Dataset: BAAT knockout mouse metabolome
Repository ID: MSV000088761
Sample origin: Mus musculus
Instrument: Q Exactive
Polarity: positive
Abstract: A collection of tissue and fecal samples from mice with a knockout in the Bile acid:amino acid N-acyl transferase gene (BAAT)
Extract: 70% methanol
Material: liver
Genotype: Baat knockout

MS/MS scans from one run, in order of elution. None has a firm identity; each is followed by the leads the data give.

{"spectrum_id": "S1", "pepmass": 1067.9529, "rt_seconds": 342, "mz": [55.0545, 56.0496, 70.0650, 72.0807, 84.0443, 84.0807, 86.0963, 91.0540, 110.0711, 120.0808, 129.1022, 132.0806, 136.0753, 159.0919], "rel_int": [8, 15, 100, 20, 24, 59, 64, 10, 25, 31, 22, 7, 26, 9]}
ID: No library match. No confident formula. Low-mass fragments fit 159.0919 C10H11N2+, 136.0753 C8H10NO+, 132.0806 C9H10N+, 110.0711 C5H8N3+, 91.0540 C7H7+, 86.0963 C5H12N+, 84.0807 C5H10N+, 84.0443 C4H6NO+, 72.0807 C4H10N+, 70.0650 C4H8N+, 56.0496 C3H6N+, 55.0545 C4H7+. Possible markers: 136.0753 (tyrosine immonium), 110.0711 (histidine immonium), 86.0963 (leucine or isoleucine immonium).

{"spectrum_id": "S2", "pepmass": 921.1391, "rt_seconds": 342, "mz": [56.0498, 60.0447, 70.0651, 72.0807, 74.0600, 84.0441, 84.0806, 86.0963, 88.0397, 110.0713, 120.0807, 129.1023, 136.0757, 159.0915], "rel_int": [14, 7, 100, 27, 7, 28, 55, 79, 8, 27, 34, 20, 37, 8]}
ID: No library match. No confident formula. Low-mass fragments fit 159.0915 C10H11N2+, 136.0757 C8H10NO+, 110.0713 C5H8N3+, 88.0397 C3H6NO2+, 86.0963 C5H12N+, 84.0806 C5H10N+, 84.0441 C4H6NO+, 74.0600 C3H8NO+, 72.0807 C4H10N+, 70.0651 C4H8N+, 60.0447 C2H6NO+, 56.0498 C3H6N+. Possible markers: 136.0757 (tyrosine immonium), 110.0713 (histidine immonium), 86.0963 (leucine or isoleucine immonium).

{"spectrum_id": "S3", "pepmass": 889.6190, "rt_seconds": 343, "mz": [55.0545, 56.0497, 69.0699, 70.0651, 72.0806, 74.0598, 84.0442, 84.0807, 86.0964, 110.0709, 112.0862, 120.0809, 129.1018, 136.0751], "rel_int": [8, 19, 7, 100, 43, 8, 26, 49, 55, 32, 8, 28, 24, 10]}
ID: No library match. No confident formula. Low-mass fragments fit 112.0862 C5H10N3+, 110.0709 C5H8N3+, 86.0964 C5H12N+, 84.0807 C5H10N+, 84.0442 C4H6NO+, 74.0598 C3H8NO+, 72.0806 C4H10N+, 70.0651 C4H8N+, 69.0699 C5H9+, 56.0497 C3H6N+, 55.0545 C4H7+. Possible markers: 110.0709 (histidine immonium), 86.0964 (leucine or isoleucine immonium), 84.0807 (lysine or pipecolate immonium).

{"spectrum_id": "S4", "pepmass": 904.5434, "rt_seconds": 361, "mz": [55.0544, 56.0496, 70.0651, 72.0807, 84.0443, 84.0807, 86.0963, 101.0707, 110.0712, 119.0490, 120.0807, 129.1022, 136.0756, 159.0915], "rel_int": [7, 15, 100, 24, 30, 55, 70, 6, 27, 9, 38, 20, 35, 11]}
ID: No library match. No confident formula. Low-mass fragments fit 159.0915 C10H11N2+, 136.0756 C8H10NO+, 110.0712 C5H8N3+, 101.0707 C4H9N2O+, 86.0963 C5H12N+, 84.0807 C5H10N+, 84.0443 C4H6NO+, 72.0807 C4H10N+, 70.0651 C4H8N+, 56.0496 C3H6N+, 55.0544 C4H7+. Possible markers: 136.0756 (tyrosine immonium), 110.0712 (histidine immonium), 86.0963 (leucine or isoleucine immonium).

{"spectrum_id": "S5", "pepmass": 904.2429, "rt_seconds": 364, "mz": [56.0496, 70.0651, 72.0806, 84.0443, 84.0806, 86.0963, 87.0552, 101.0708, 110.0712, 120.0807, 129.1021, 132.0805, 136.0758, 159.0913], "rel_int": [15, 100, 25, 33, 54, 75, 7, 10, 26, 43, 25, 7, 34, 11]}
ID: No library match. No confident formula. Low-mass fragments fit 159.0913 C10H11N2+, 136.0758 C8H10NO+, 132.0805 C9H10N+, 110.0712 C5H8N3+, 101.0708 C4H9N2O+, 87.0552 C3H7N2O+, 86.0963 C5H12N+, 84.0806 C5H10N+, 84.0443 C4H6NO+, 72.0806 C4H10N+, 70.0651 C4H8N+, 56.0496 C3H6N+. Possible markers: 136.0758 (tyrosine immonium), 110.0712 (histidine immonium), 86.0963 (leucine or isoleucine immonium).

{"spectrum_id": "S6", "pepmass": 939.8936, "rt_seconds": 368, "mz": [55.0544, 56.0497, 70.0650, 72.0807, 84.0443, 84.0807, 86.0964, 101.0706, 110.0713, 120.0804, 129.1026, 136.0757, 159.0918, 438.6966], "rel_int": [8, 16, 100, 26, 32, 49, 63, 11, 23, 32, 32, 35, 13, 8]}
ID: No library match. No confident formula. Low-mass fragments fit 159.0918 C10H11N2+, 136.0757 C8H10NO+, 110.0713 C5H8N3+, 101.0706 C4H9N2O+, 86.0964 C5H12N+, 84.0807 C5H10N+, 84.0443 C4H6NO+, 72.0807 C4H10N+, 70.0650 C4H8N+, 56.0497 C3H6N+, 55.0544 C4H7+. Possible markers: 136.0757 (tyrosine immonium), 110.0713 (histidine immonium), 86.0964 (leucine or isoleucine immonium).

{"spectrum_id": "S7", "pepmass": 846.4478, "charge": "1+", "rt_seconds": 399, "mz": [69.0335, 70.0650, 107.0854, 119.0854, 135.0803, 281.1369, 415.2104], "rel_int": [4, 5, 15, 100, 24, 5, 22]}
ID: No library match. No confident formula. Low-mass fragments fit 135.0803 C9H11O+, 119.0854 C9H11+, 107.0854 C8H11+.

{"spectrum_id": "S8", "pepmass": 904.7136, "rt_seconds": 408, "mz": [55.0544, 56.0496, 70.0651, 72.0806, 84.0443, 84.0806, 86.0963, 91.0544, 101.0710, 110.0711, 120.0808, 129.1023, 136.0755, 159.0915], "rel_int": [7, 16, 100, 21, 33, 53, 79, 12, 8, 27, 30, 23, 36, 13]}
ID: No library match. No confident formula. Low-mass fragments fit 159.0915 C10H11N2+, 136.0755 C8H10NO+, 110.0711 C5H8N3+, 101.0710 C4H9N2O+, 91.0544 C7H7+, 86.0963 C5H12N+, 84.0806 C5H10N+, 84.0443 C4H6NO+, 72.0806 C4H10N+, 70.0651 C4H8N+, 56.0496 C3H6N+, 55.0544 C4H7+. Possible markers: 136.0755 (tyrosine immonium), 110.0711 (histidine immonium), 86.0963 (leucine or isoleucine immonium).
